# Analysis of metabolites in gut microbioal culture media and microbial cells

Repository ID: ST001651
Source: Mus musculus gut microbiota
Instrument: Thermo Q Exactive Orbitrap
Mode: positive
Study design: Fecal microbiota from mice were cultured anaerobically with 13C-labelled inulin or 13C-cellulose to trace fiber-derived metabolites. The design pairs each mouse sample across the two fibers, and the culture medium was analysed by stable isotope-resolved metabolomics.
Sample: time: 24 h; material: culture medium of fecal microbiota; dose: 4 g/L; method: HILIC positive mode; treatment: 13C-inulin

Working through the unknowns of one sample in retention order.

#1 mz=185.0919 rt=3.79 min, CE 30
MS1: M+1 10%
{"ms2": [[185.0918, 999, "C8H13N2O3+ precursor"], [183.0915, 762], [70.0658, 620, "C4H8N+ loss of C4H5NO3"], [140.1068, 404], [84.0813, 372, "C5H10N+ loss of C3H3NO3"], [86.0969, 277, "C5H12N+ loss of C3HNO3"], [157.0970, 257, "C7H13N2O2+ loss of CO"], [72.0815, 251, "C4H10N+ loss of C4H3NO3"], [123.0793, 139], [139.0865, 128, "C7H11N2O+ loss of CH2O2"], [167.0814, 123, "C8H11N2O2+ loss of H2O"], [60.0452, 116, "C2H6NO+ loss of C6H7NO2"], [157.1334, 79], [183.1126, 79], [115.0867, 71, "C5H11N2O+ loss of C3H2O2"], [126.0916, 63, "C7H12NO+ loss of CHNO2"], [149.0708, 61, "C8H9N2O+ loss of 2 H2O"], [112.1123, 61], [140.0162, 57], [183.1206, 55], [126.0550, 53, "C6H8NO2+ loss of C2H5NO"], [125.0710, 47, "C6H9N2O+ loss of C2H4O2"]]}
ID: The ion is C8H13N2O3+. Estimated probability 0.98.

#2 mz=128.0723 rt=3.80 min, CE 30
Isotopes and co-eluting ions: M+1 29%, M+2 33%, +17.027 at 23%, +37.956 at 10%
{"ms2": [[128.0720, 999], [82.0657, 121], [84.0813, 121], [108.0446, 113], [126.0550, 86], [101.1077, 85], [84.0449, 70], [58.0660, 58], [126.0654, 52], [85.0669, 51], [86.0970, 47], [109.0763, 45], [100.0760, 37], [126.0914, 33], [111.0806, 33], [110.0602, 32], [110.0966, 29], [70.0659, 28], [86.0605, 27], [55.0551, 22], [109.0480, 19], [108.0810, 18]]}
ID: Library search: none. Formula: undetermined. Precursor loses HNCO to 85.0669. Small ions: 126.0550 C6H8NO2+, 110.0602 C6H8NO+, 100.0760 C5H10NO+, 86.0605 C4H8NO+, 84.0813 C5H10N+, 84.0449 C4H6NO+, 82.0657 C5H8N+, 70.0659 C4H8N+. Often a marker: 84.0813 (lysine or pipecolate immonium), 84.0449 (glutamate or glutamine fragment), 70.0659 (proline immonium); isomers are possible.

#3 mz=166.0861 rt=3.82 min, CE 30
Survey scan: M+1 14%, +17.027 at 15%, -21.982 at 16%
{"ms2": [[120.0809, 999, "C8H10N+ phenylalanine immonium"], [139.0977, 265], [166.0861, 161, "C9H12NO2+ precursor"], [122.0713, 120], [121.0841, 87], [124.0870, 51], [102.0375, 46], [133.0522, 41], [131.0491, 40, "C9H7O+ loss of H2O + NH3"], [81.0453, 37]]}
ID: Likely Phenylalanine, NC(Cc1ccccc1)C(=O)O (C9H11NO2, [M+H]+). Likely class: Carboxylic acids and derivatives. A better scan would help confirm this. Estimated probability 0.84.
Candidates for C9H11NO2 [M+H]+, with the chance of each: Phenylalanine, NC(Cc1ccccc1)C(=O)O: 0.84; none of these: 0.16

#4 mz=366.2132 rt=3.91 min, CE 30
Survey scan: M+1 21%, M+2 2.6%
{"ms2": [[223.1550, 999, "C11H19N4O+ loss of C6H9NO3"], [110.0715, 774, "C5H8N3+"], [251.1498, 685, "C12H19N4O2+ loss of C5H9NO2"], [229.1543, 390, "C11H21N2O3+ loss of C6H7N3O"], [166.0610, 322, "C7H8N3O2+"], [70.0658, 218, "C4H8N+"], [234.1233, 174, "C12H16N3O2+ loss of C5H12N2O2"], [235.1181, 153], [138.0661, 139, "C6H8N3O+"], [86.0969, 123, "C5H12N+"], [178.1337, 121, "C10H16N3+ loss of C7H12N2O4"], [224.1587, 110], [252.1536, 100], [116.0708, 97, "C5H10NO2+"], [267.1740, 91], [217.1002, 82], [122.0714, 52, "C6H8N3+"], [206.1285, 46, "C11H16N3O+ loss of C6H12N2O3"], [230.1580, 43], [111.0748, 43], [105.9783, 40], [330.1919, 40]]}
ID: Tentatively CCC(C)C(NC(=O)C(N)Cc1cnc[nH]1)C(=O)N1CCCC1C(=O)O or a related isomer (C17H27N5O4, [M+H]+). Likely class: Carboxylic acids and derivatives. Estimated probability 0.50.

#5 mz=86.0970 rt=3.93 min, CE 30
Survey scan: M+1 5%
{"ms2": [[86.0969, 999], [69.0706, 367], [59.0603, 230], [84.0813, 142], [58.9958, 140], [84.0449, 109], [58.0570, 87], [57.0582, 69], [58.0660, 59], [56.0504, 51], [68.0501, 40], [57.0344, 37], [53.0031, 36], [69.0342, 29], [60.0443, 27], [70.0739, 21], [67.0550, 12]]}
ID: C5H12N+; most likely C5H11N as [M+H]+. No structure assigned.

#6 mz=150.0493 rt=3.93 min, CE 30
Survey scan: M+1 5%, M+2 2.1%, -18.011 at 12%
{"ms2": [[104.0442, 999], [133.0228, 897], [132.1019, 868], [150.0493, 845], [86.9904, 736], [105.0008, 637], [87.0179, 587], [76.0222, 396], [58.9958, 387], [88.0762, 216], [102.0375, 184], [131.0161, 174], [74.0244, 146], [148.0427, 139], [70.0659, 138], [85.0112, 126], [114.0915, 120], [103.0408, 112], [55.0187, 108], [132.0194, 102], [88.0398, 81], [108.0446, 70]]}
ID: Tentative composition C5H10NO2S+. What was isolated is the M+2 isotope of that ion.

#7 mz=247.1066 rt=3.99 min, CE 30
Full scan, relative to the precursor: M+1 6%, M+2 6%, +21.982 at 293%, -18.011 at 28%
{"ms2": [[116.0707, 999, "C5H10NO2+ loss of C8H5NO"], [201.1020, 941, "C12H13N2O+ loss of CH2O2"], [247.1075, 883, "C13H15N2O3+ precursor"], [104.0531, 715], [142.0320, 610], [185.0377, 429], [86.0969, 404], [72.0815, 364, "C4H10N+ loss of C9H5NO3"], [83.0609, 354, "C4H7N2+ loss of C9H8O3"], [70.0658, 350, "C4H8N+ loss of C9H7NO3"], [188.0703, 267, "C11H10NO2+ loss of C2H5NO"], [56.0503, 260, "C3H6N+ loss of C10H9NO3"], [158.0598, 195, "C10H8NO+ loss of C3H7NO2"], [123.0791, 194], [126.0372, 192], [144.1019, 175], [181.0969, 175, "C9H13N2O2+ loss of C4H2O"], [202.1054, 160], [130.0651, 157, "C9H8N+ loss of C4H7NO3"], [168.0806, 157, "C12H10N+ loss of CH5NO3"], [159.0915, 155, "C10H11N2+ loss of C3H4O3"], [85.0401, 154, "C3H5N2O+ loss of C10H10O2"]]}
ID: Tentative composition C13H15N2O3+. Another ion of the same compound would help confirm this. Estimated probability 0.69.

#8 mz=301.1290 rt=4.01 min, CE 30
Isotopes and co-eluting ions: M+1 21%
{"ms2": [[301.1293, 999, "C15H17N4O3+ precursor"], [110.0715, 403, "C5H8N3+ loss of C10H9NO3"], [211.1075, 200], [273.1341, 195, "C14H17N4O2+ loss of CO"], [179.9934, 194], [228.1128, 188, "C13H14N3O+ loss of C2H3NO2"], [166.0609, 182, "C7H8N3O2+ loss of C8H9NO"], [132.0113, 108], [284.1024, 98, "C15H14N3O3+ loss of NH3"], [136.0756, 92, "C8H10NO+ loss of C7H7N3O2"], [114.0915, 80, "C6H12NO+ loss of C9H5N3O2"], [169.0970, 70, "C8H13N2O2+ loss of C7H4N2O"], [151.9833, 65], [282.3464, 59], [70.0659, 58, "C4H8N+"], [284.3531, 58], [116.0982, 57], [86.0969, 57, "C5H12N+"], [130.0651, 54, "C9H8N+ loss of C6H9N3O3"], [141.1021, 45, "C7H13N2O+ loss of C8H4N2O2"], [188.0477, 43, "C11H8O3+•"], [84.0813, 39, "C5H10N+"]]}
ID: The ion is C15H17N4O3+. Likely class: Carboxylic acids and derivatives. A better scan would help confirm this. Estimated probability 0.95.
Candidates for C15H18N4O4 [M+H-H2O]+, with the chance of each: YH dipeptide, NC(Cc1ccc(O)cc1)C(=O)NC(Cc1cnc[nH]1)C(=O)O: 0.19; histidyltyrosine, NC(Cc1cnc[nH]1)C(=O)NC(Cc1ccc(O)cc1)C(=O)O: 0.04; none of these: 0.77

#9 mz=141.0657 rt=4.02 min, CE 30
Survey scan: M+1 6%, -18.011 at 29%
{"ms2": [[123.0553, 999, "C6H7N2O+ loss of H2O"], [141.0657, 289, "C6H9N2O2+ precursor"], [81.0453, 128, "C4H5N2+ loss of C2H4O2"], [124.0586, 79], [95.0608, 69, "C5H7N2+ loss of CH2O2"], [121.0875, 46]]}
ID: Tentatively imidazole propionate, O=C(O)CCc1c[nH]cn1 (C6H8N2O2, [M+H]+). Likely class: Azoles. Estimated probability 0.52.
Candidates for C6H8N2O2 [M+H]+, with the chance of each: imidazole propionate, O=C(O)CCc1c[nH]cn1: 0.52; 2-(1,2-dihydropyrazin-2-yl)acetic acid, O=C(O)CC1C=NC=CN1: 0.05; none of these: 0.43

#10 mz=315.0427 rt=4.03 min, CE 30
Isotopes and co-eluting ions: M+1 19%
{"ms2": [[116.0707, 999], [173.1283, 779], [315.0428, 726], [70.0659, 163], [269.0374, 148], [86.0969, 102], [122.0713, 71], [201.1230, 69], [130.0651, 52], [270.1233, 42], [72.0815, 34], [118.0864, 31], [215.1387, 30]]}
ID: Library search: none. Formula: undetermined. Precursor loses CH2O2 to 269.0374. Small ions: 130.0651 C9H8N+, 86.0969 C5H12N+, 70.0659 C4H8N+. Often a marker: 70.0659 (proline immonium); isomers are possible.

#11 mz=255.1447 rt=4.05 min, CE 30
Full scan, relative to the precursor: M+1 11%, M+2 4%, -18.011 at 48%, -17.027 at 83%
{"ms2": [[238.1182, 999, "C11H16N3O3+ loss of NH3"], [195.1126, 249, "C10H15N2O2+ loss of CH4N2O"], [239.1218, 134], [70.0659, 120, "C4H8N+ loss of C7H11N3O3"], [237.0989, 82], [134.0544, 77], [88.0583, 63], [253.1944, 52], [253.1003, 51], [167.1177, 37], [110.0715, 34], [135.0578, 31], [236.0954, 31]]}
ID: C11H19N4O3+; most likely C11H18N4O3 as [M+H]+. No structure assigned. Estimated probability 0.73.
Candidates for C11H18N4O3 [M+H]+, with the chance of each: NC(=O)NCCCC1NC(=O)C2CCCN2C1=O (in silico): 0.22; none of these: 0.78

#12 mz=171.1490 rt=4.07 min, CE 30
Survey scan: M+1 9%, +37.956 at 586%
{"ms2": [[171.1489, 999, "C9H19N2O+ precursor"], [58.0660, 458, "C3H8N+ loss of C6H11NO"], [69.0455, 156, "C3H5N2+ loss of C6H14O"], [154.1225, 104, "C9H16NO+ loss of NH3"], [152.0705, 99], [126.0914, 96, "C7H12NO+ loss of C2H7N"], [86.0969, 84, "C5H12N+ loss of C4H7NO"], [96.0812, 77, "C6H10N+ loss of C3H9NO"], [169.0970, 75], [153.1385, 48, "C9H17N2+ loss of H2O"], [113.1075, 45, "C6H13N2+ loss of C3H6O"], [70.0659, 45, "C4H8N+ loss of C5H11NO"], [116.0708, 40], [154.0860, 39], [72.0815, 37, "C4H10N+ loss of C5H9NO"], [114.0915, 37, "C6H12NO+ loss of C3H7N"], [155.0813, 34], [132.1019, 31], [55.0551, 29, "C4H7+ loss of C5H12N2O"], [153.0657, 28], [127.0865, 27, "C6H11N2O+ loss of C3H8"], [125.1073, 27, "C7H13N2+ loss of C2H6O"]]}
ID: Tentative composition C9H19N2O+. Estimated probability 0.79.

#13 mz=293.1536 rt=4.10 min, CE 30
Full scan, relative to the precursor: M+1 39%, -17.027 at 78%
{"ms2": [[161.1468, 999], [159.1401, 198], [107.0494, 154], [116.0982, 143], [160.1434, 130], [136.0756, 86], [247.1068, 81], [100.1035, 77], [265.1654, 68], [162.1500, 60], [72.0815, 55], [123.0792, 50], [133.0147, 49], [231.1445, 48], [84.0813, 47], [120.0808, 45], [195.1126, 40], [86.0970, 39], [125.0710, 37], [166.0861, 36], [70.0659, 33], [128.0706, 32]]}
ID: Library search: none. Formula: undetermined. Small ions: 107.0494 C7H7O+, 72.0815 C4H10N+.

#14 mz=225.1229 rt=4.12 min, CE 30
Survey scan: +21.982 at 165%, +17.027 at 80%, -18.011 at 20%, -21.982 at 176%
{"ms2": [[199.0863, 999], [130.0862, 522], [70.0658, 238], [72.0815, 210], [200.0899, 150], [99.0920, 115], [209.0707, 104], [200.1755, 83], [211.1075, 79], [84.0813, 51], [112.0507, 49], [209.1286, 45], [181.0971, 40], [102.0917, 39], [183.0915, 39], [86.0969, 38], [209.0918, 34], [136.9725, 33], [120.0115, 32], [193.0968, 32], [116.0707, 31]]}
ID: The ion is C11H17N2O3+. A better scan would help confirm this. Some main peaks are unassigned, so the spectrum may be mixed.

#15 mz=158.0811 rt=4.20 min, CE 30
{"ms2": [[158.0811, 999, "C7H12NO3+ precursor"], [112.0759, 502, "C6H10NO+ loss of CH2O2"], [141.0003, 362], [72.0814, 245, "C4H10N+ loss of C3H2O3"], [95.0495, 240, "C6H7O+ loss of CH5NO2"], [53.0394, 194, "C4H5+ loss of C3H7NO3"], [113.1075, 163], [70.0658, 162, "C4H8N+ loss of C3H4O3"], [86.0969, 130, "C5H12N+ loss of C2O3"], [105.0450, 125], [89.1078, 118], [84.0449, 116, "C4H6NO+ loss of C3H6O2"], [84.0813, 105, "C5H10N+ loss of C2H2O3"], [113.0709, 93], [115.0868, 87], [112.0217, 85], [141.0656, 72], [85.0765, 67], [114.0373, 64], [114.0551, 59, "C5H8NO2+ loss of C2H4O"], [115.1232, 54], [138.0548, 52]]}
ID: C7H12NO3+; most likely C7H11NO3 as [M+H]+. No structure assigned. Estimated probability 0.77. The spectrum may be mixed.

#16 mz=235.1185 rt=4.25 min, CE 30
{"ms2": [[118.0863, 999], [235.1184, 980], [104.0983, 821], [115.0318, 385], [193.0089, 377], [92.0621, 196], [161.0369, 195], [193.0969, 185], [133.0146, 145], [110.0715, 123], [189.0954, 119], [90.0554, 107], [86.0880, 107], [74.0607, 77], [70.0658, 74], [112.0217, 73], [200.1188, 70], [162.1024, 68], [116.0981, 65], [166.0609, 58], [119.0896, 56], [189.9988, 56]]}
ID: Tentative composition C11H15N4O2+. A better scan would help confirm this. The spectrum may be mixed.

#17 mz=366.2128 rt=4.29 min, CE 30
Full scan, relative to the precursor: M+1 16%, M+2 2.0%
{"ms2": [[223.1550, 999, "C11H19N4O+ loss of C6H9NO3"], [110.0715, 653, "C5H8N3+"], [251.1497, 504, "C12H19N4O2+ loss of C5H9NO2"], [156.0766, 288, "C6H10N3O2+"], [138.0660, 127, "C6H8N3O+"], [224.1588, 127], [178.1336, 98, "C10H16N3+ loss of C7H12N2O4"], [229.1543, 85, "C11H21N2O3+ loss of C6H7N3O"], [116.0707, 80, "C5H10NO2+"], [86.0969, 70, "C5H12N+"], [211.1074, 69, "C10H15N2O3+ loss of C7H13N3O"], [252.1536, 66], [206.1286, 49, "C11H16N3O+ loss of C6H12N2O3"], [111.0748, 36]]}
ID: Tentatively CCC(C)C(NC(=O)C(N)Cc1cnc[nH]1)C(=O)N1CCCC1C(=O)O or a related isomer (C17H27N5O4, [M+H]+). Likely class: Carboxylic acids and derivatives. Estimated probability 0.51.

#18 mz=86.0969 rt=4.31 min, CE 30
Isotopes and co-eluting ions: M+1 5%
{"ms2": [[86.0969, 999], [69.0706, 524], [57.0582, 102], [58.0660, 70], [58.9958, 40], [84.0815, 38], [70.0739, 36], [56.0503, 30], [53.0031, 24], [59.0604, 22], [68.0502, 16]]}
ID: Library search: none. Formula: undetermined. Precursor loses NH3 to 69.0706, C2H4 to 58.0660. Small ions: 84.0815 C5H10N+, 69.0706 C5H9+.

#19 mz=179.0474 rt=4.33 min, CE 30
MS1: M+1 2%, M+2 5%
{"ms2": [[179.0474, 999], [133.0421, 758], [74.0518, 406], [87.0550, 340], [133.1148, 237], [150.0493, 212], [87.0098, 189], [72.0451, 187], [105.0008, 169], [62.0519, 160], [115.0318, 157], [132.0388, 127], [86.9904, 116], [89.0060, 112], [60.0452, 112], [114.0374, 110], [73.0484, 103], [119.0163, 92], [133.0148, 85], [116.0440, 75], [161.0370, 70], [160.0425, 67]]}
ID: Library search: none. Formula: undetermined. Precursor loses CH2O2 to 133.0421, CH2O2 + H2O to 115.0318. Small ions: 87.0550 C3H7N2O+, 72.0451 C3H6NO+.

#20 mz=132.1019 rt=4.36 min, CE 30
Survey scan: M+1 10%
{"ms2": [[86.0970, 999, "C5H12N+ loss of CH2O2"], [87.1003, 60], [132.1019, 34, "C6H14NO2+ precursor"]]}
ID: C6H14NO2+; most likely C6H13NO2 as [M+H]+. No structure assigned. Likely class: Carboxylic acids and derivatives. Estimated probability 0.83.
Candidates for C6H13NO2 [M+H]+, with the chance of each: Leucine, CC(C)CC(N)C(=O)O: 0.18; Isoleucine, CCC(C)C(N)C(=O)O: 0.06; none of these: 0.76

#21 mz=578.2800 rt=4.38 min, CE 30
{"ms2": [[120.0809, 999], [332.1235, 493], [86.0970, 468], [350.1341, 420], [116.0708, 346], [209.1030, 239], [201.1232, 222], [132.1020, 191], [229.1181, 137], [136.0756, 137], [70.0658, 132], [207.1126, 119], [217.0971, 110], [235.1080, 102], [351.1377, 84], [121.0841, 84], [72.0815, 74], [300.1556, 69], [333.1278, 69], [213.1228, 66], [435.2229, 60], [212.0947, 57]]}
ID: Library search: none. Formula: undetermined. Small ions: 136.0756 C8H10NO+, 132.1020 C6H14NO2+, 120.0809 C8H10N+, 116.0708 C5H10NO2+, 86.0970 C5H12N+, 72.0815 C4H10N+, 70.0658 C4H8N+. Often a marker: 120.0809 (phenylalanine immonium), 86.0970 (leucine or isoleucine immonium); isomers are possible.

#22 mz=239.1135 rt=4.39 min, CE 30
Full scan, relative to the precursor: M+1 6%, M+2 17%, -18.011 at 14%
{"ms2": [[239.1134, 999, "C10H15N4O3+ precursor"], [195.0875, 856, "C8H11N4O2+ loss of C2H4O"], [221.1029, 535, "C10H13N4O2+ loss of H2O"], [220.1078, 312], [167.0926, 299, "C7H11N4O+ loss of C3H4O2"], [193.1335, 219], [193.1083, 215, "C9H13N4O+ loss of CH2O2"], [192.1017, 176, "C9H12N4O+•"], [195.1125, 155], [70.0659, 118, "C4H8N+ loss of C6H7N3O3"], [110.0715, 115, "C5H8N3+ loss of C5H7NO3"], [118.0323, 110], [222.1061, 95], [122.0714, 90, "C6H8N3+ loss of C4H7NO3"], [196.0908, 89], [90.0740, 79], [204.1143, 74], [166.0610, 71, "C7H8N3O2+ loss of C3H7NO"], [177.0658, 71, "C9H9N2O2+ loss of CH6N2O"], [202.0973, 68], [237.1227, 64], [178.0610, 61, "C8H8N3O2+ loss of C2H7NO"]]}
ID: C10H15N4O3+; most likely C10H14N4O3 as [M+H]+. No structure assigned. Likely class: Carboxylic acids and derivatives. Estimated probability 0.84.
Candidates for C10H14N4O3 [M+H]+, with the chance of each: CC(O)C1NC(=O)C(Cc2cnc[nH]2)NC1=O (in silico): 0.16; none of these: 0.84
